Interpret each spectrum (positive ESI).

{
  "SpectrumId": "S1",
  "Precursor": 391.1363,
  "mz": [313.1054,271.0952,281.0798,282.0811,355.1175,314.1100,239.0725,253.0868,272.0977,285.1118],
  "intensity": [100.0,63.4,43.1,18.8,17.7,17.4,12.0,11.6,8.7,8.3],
  "ann": ["C18H17O5+ (loss of C2H6O3)","C16H15O4+","C17H13O4+","","C20H19O6+ (loss of 2 H2O)","","","C16H13O3+","","C17H17O4+"]
}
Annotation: C20H23O8+; most likely C20H22O8 as [M+H]+. No structure assigned. It comes off at 254 s.
Chance of each structure for C20H22O8 [M+H]+: COc1cc(CCC(=O)O)cc(-c2cc(CCC(=O)O)cc(OC)c2O)c1O 0.30; COc1ccc(-c2c(CCC(=O)O)cc(OC)c(OC)c2OC)c(C(=O)O)c1 0.04; something else 0.66

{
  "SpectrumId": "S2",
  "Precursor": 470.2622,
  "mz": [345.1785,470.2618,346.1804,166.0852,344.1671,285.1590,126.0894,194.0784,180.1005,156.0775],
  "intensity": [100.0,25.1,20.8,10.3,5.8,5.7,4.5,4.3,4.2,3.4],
  "ann": ["C19H25N2O4+","C26H36N3O5+ (precursor)","","C9H12NO2+","","C17H21N2O2+","","","C10H14NO2+",""]
}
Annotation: Best ion formula, uncertain: C26H36N3O5+. This scan alone may not settle the call. It comes off at 257 s.

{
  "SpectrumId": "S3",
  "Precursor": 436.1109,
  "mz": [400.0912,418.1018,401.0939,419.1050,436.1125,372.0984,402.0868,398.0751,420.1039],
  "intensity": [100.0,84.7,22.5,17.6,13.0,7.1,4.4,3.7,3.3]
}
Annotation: Losses from the precursor: H2O to 418.1018, 2 H2O to 400.0912. It comes off at 233 s.

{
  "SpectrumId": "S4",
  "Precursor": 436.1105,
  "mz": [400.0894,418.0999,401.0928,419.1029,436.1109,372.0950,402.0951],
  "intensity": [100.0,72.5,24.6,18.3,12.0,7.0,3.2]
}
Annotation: Losses from the precursor: H2O to 418.0999, 2 H2O to 400.0894. Tentative formulas, best first: C23H16F2N3O4+ (score 0.25, explains 92%). It comes off at 239 s.

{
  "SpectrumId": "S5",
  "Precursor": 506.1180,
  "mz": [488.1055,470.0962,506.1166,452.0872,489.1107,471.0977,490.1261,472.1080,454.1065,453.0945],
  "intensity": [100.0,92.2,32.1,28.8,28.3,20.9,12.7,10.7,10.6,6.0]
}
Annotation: Losses from the precursor: H2O to 488.1055, 2 H2O to 470.0962, 3 H2O to 452.0872. It comes off at 243 s.

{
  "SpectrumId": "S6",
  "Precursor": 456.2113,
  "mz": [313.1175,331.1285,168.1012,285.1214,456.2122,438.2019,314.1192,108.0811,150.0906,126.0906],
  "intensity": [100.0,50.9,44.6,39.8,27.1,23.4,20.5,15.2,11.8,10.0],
  "ann": ["C17H17N2O4+","C17H19N2O5+","C9H14NO2+","C16H17N2O3+","C24H30N3O6+ (precursor)","C24H28N3O5+ (loss of H2O)","","C7H10N+","C9H12NO+","C7H12NO+"]
}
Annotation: C24H30N3O6+; most likely C24H29N3O6 as [M+H]+. No structure assigned. It comes off at 251 s.

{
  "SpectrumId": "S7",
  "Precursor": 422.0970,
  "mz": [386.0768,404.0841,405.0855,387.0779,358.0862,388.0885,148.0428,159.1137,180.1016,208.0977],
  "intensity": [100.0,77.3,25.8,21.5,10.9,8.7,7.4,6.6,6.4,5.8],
  "ann": ["C21H12N3O5+ (loss of 2 H2O)","C21H14N3O6+ (loss of H2O)","","","","","","","",""]
}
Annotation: Best ion formula, uncertain: C21H16N3O7+. It comes off at 232 s.

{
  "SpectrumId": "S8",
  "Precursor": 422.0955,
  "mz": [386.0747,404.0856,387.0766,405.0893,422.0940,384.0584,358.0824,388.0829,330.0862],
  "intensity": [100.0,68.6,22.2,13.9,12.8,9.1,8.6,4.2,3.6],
  "ann": ["C21H12N3O5+ (loss of 2 H2O)","C21H14N3O6+ (loss of H2O)","","","C21H16N3O7+ (precursor)","","C20H12N3O4+ (loss of CH2O2 + H2O)","",""]
}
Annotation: Best ion formula, uncertain: C21H16N3O7+. It comes off at 237 s.

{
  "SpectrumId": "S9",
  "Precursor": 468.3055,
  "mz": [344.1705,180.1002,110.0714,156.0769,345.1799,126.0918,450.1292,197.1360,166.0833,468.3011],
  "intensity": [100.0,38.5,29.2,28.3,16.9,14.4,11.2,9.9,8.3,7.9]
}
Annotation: Best ion formula, uncertain: C24H42N3O6+. This scan alone may not settle the call. Some main peaks are unassigned, so the spectrum may be mixed. It comes off at 252 s.

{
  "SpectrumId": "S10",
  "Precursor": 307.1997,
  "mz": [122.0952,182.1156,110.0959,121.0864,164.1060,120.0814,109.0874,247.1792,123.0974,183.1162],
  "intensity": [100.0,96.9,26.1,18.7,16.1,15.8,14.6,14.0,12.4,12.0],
  "ann": ["C8H12N+","C10H16NO2+","C7H12N+","C5H13O3+","C10H14NO+","C8H10N+","","C15H23N2O+ (loss of C2H4O2)","",""]
}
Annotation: Best ion formula, uncertain: C17H27N2O3+. It comes off at 278 s.

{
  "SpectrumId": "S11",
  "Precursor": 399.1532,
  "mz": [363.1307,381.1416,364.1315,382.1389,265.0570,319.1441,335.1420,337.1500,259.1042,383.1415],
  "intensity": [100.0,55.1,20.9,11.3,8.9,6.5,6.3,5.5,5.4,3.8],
  "ann": ["C21H19N2O4+ (loss of 2 H2O)","C21H21N2O5+ (loss of H2O)","","","","C20H19N2O2+ (loss of CH4O4)","","","",""]
}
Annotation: C21H23N2O6+; most likely C21H22N2O6 as [M+H]+. No structure assigned. It comes off at 258 s.

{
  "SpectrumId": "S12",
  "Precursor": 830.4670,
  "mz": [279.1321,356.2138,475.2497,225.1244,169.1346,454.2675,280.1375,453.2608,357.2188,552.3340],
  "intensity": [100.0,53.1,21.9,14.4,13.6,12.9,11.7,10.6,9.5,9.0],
  "ann": ["","","","C11H17N2O3+","","","","","",""]
}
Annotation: Best ion formula, uncertain: C41H64N7O11+. It comes off at 271 s.

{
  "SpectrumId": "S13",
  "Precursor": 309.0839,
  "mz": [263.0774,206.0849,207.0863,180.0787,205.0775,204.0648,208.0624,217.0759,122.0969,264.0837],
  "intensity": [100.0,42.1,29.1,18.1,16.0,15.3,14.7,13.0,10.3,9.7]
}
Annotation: The ion is C17H13N2O4+. This scan alone may not settle the call. It comes off at 267 s.

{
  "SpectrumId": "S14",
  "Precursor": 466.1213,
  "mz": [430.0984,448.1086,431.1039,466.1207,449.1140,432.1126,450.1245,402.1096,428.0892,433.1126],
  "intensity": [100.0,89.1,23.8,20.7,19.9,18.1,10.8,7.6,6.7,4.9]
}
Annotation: Losses from the precursor: 2 H2O to 430.0984. Tentative formulas, best first: C16H25N3O11P+ (score 0.15, explains 90%). It comes off at 231 s.

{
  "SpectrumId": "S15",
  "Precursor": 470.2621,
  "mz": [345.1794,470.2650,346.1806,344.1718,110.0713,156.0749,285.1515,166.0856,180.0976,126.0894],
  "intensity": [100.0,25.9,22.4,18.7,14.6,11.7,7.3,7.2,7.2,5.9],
  "ann": ["C19H25N2O4+","C26H36N3O5+ (precursor)","","","C5H8N3+","C6H10N3O2+","","C9H12NO2+","C5H14N3O4+",""]
}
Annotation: Best ion formula, uncertain: C26H36N3O5+. This scan alone may not settle the call. It comes off at 255 s.

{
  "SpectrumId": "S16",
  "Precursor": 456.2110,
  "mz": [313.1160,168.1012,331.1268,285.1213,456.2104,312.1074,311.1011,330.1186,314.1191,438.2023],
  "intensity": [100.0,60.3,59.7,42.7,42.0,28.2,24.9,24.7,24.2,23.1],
  "ann": ["C17H17N2O4+","C9H14NO2+","C17H19N2O5+","C16H17N2O3+","C24H30N3O6+ (precursor)","","C17H15N2O4+","","","C24H28N3O5+ (loss of H2O)"]
}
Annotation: C24H30N3O6+; most likely C24H29N3O6 as [M+H]+. No structure assigned. This scan alone may not settle the call. It comes off at 249 s.

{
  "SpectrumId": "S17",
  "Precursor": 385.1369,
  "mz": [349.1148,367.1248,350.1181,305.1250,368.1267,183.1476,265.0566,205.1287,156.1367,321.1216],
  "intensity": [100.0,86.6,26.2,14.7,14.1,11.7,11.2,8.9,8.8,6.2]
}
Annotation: Losses from the precursor: H2O to 367.1248, 2 H2O to 349.1148. It comes off at 237 s.

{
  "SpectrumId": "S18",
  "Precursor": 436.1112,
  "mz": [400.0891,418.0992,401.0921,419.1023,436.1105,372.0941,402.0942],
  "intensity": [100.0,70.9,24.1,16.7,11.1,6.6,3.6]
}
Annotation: Losses from the precursor: H2O to 418.0992, 2 H2O to 400.0891. Tentative formulas, best first: C20H17F3N3O5+ (score 0.21, explains 81%). It comes off at 240 s.

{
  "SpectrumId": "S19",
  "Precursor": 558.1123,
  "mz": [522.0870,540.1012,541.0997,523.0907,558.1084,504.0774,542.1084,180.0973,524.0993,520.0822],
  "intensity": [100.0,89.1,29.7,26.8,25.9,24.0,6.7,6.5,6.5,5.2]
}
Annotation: Losses from the precursor: H2O to 540.1012. Tentative formulas, best first: C29H21FN3O6S+ (score 0.09, explains 76%). It comes off at 265 s.

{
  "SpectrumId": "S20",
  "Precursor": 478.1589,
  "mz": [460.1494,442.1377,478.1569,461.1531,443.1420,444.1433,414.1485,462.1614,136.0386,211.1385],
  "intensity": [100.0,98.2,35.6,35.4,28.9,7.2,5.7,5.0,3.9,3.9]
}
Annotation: Losses from the precursor: H2O to 460.1494, 2 H2O to 442.1377. Tentative formulas, best first: C23H23F3N3O5+ (score 0.27, explains 87%). It comes off at 271 s.

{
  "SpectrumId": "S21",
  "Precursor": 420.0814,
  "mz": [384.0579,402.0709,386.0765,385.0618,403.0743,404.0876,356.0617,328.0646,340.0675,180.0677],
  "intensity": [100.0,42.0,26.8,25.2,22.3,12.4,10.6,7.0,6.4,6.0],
  "ann": ["","C21H12N3O6+ (loss of H2O)","","","","","","","",""]
}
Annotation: Best ion formula, uncertain: C21H14N3O7+. It comes off at 242 s.

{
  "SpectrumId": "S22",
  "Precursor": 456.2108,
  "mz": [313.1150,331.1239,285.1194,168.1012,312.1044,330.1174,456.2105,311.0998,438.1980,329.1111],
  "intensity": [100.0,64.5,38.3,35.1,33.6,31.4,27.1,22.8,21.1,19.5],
  "ann": ["C17H17N2O4+","","","C9H14NO2+","","","C24H30N3O6+ (precursor)","C17H15N2O4+","C24H28N3O5+ (loss of H2O)","C17H17N2O5+"]
}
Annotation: C24H30N3O6+; most likely C24H29N3O6 as [M+H]+. No structure assigned. This scan alone may not settle the call. It comes off at 248 s.

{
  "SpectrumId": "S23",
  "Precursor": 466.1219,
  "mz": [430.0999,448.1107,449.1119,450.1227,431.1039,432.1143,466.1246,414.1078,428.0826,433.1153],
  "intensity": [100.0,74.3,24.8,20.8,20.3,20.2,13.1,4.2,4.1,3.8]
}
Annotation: Losses from the precursor: H2O to 448.1107, 2 H2O to 430.0999. It comes off at 232 s.

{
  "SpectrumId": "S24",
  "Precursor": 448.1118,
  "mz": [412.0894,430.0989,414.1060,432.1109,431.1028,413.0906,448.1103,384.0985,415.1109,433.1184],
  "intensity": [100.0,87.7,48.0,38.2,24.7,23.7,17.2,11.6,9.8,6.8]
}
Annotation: Losses from the precursor: 2 H2O to 412.0894, CH2O2 + H2O to 384.0985. It comes off at 248 s.

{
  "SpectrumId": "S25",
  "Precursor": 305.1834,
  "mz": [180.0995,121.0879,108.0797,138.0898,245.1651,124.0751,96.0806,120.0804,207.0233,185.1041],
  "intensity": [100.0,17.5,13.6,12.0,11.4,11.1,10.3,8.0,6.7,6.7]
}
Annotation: Best ion formula, uncertain: C17H25N2O3+. This scan alone may not settle the call. Some main peaks are unassigned, so the spectrum may be mixed. It comes off at 237 s.

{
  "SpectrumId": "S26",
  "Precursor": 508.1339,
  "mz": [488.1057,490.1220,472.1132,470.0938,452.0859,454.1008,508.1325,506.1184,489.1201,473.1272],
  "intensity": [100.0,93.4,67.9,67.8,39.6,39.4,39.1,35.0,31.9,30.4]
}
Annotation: Losses from the precursor: H2O to 490.1220, 2 H2O to 472.1132, 3 H2O to 454.1008. Tentative formulas, best first: C20H27N3NaO9S+ (score 0.22, explains 87%); C22H23FN3O10+ (score 0.21, explains 84%). It comes off at 242 s.

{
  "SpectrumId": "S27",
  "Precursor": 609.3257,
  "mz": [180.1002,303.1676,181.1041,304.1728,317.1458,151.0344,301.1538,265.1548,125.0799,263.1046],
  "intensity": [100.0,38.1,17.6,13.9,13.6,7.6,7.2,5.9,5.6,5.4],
  "ann": ["","","","","","C3H7N2O5+","C17H21N2O3+","C14H21N2O3+","","C18H15O2+"]
}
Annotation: C33H45N4O7+; most likely C33H44N4O7 as [M+H]+. No structure assigned. This scan alone may not settle the call. It comes off at 274 s.
Chance of each structure for C33H44N4O7 [M+H]+: CCC1=C(C)C(Cc2[nH]c(Cc3[nH]c(CC4NC(=O)C(C)=C4CCO)c(C)c3CCC(=O)O)c(CCC(=O)O)c2C)NC1=O 0.22; CC=C1C(=O)NC(Cc2[nH]c(Cc3[nH]c(=CC4NC(=O)C(C)C4CC)c(=CO)c3CCC(=O)O)c(CCC(=O)O)c2C)C1C 0.03; CCC1C(=O)NC(Cc2[nH]c(Cc3[nH]c(C=C4NC(=O)C(C)C4CC)c(C)c3CCC(=O)O)c(CCC(=O)O)c2C)C1=CO 0.03; something else 0.72

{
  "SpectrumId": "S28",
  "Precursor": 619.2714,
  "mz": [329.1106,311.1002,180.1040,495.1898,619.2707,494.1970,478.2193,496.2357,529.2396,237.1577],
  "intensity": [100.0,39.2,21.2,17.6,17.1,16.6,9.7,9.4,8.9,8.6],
  "ann": ["","","","","C33H39N4O8+ (precursor)","C31H28NO5+","","","","C13H21N2O2+"]
}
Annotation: C33H39N4O8+; most likely C33H38N4O8 as [M+H]+. No structure assigned. This scan alone may not settle the call. It comes off at 276 s.

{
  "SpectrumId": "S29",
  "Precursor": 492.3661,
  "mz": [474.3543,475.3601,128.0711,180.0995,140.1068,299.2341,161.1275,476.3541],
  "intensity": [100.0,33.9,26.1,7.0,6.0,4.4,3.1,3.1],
  "ann": ["C29H48NO4+ (loss of H2O)","","C6H10NO2+","","C8H14NO+","C21H31O+","",""]
}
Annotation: C29H50NO5+; most likely C29H49NO5 as [M+H]+. No structure assigned. It comes off at 252 s.

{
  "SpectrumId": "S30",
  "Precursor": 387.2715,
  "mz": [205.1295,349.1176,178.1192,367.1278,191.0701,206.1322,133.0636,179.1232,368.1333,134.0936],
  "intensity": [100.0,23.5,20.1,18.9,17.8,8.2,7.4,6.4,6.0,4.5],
  "ann": ["C10H18N2NaO+","","C9H17NNaO+","","","","C9H9O+","","","C7H13NNa+"]
}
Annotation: The ion is C20H36N4NaO2+. This scan alone may not settle the call. It comes off at 242 s.

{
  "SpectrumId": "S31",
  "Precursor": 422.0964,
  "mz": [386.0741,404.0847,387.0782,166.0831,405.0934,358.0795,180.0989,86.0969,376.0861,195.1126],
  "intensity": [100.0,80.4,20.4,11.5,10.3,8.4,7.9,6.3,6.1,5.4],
  "ann": ["C21H12N3O5+ (loss of 2 H2O)","C21H14N3O6+ (loss of H2O)","","","","C20H12N3O4+ (loss of CH2O2 + H2O)","","","",""]
}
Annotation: Best ion formula, uncertain: C21H16N3O7+. It comes off at 231 s.

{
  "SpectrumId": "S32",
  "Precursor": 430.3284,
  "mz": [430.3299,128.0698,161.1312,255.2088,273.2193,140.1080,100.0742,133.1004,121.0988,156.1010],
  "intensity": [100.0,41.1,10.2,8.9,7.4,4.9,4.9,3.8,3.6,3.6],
  "ann": ["C27H44NO3+ (precursor)","C6H10NO2+","C12H17+","C19H27+","C19H29O+","","C5H10NO+","C10H13+","","C8H14NO2+"]
}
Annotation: C27H44NO3+; most likely C27H43NO3 as [M+H]+. No structure assigned. It comes off at 270 s.

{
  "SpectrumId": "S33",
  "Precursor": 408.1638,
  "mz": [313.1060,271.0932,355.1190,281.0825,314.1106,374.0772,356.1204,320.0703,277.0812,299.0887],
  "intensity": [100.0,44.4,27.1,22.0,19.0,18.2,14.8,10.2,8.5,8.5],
  "ann": ["C18H17O5+ (loss of C2H9NO3)","C16H15O4+","C20H19O6+ (loss of 2 H2O + NH3)","","","","","","","C17H15O5+"]
}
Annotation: Best ion formula, uncertain: C20H26NO8+. It comes off at 251 s.

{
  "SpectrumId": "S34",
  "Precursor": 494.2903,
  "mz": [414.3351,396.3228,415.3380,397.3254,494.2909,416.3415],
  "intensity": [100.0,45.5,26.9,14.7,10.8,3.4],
  "ann": ["C27H44NO2+ (loss of SO3)","C27H42NO+ (loss of H2O4S)","","","C27H44NO5S+ (precursor)",""]
}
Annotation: C27H44NO5S+; most likely C27H43NO5S as [M+H]+. No structure assigned. It comes off at 270 s.

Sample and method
The study covers: Homo sapiens, Bacteria
MS platform: Orbitrap Fusion
Preparation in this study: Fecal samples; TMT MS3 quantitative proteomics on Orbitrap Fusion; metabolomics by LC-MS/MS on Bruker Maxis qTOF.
Project: UC Severity Multiomics MSV000082094
